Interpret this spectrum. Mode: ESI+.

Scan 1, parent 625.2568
121.0674|210 305.1679|148[C13H25N2O6+]
307.0983|286 308.0693|531
310.0709|139 325.1009|511
326.1096|275 351.0868|608[C20H15O6+]
462.1919|648[C27H28NO6+] 463.1909|241[C31H27O4+]
488.1724|1000[C28H26NO7+] 489.1685|256
623.3681|138 625.2593|654
ID: Ion formula probably C36H37N2O8+. Estimated probability 0.56. Elutes at 14.5 min.
Chance of each structure for C36H36N2O8 [M+H]+: Grossamide or its isomer, COc1cc(C2Oc3c(OC)cc(C=CC(=O)NCCc4ccc(O)cc4)cc3C2C(=O)NCCc2ccc(O)cc2)ccc1O, p=0.14 | COc1cc(C=C(Oc2ccc(C=CC(=O)NCCc3ccc(O)cc3)cc2OC)C(=O)NCCc2ccc(O)cc2)ccc1O, p=0.11 | COc1cc(C=C(C(=O)NCCc2ccc(O)cc2)C(=Cc2ccc(O)c(OC)c2)C(=O)NCCc2ccc(O)cc2)ccc1O, p=0.04 | other, p=0.71

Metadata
Source: Bacteria (unidentified marine isolate)
Acquired on: micrOTOF-Q II
Material: bacterial culture extract
Extract: ethyl acetate
Insecticidal activity class: C
Medium: A1 liquid medium
Method: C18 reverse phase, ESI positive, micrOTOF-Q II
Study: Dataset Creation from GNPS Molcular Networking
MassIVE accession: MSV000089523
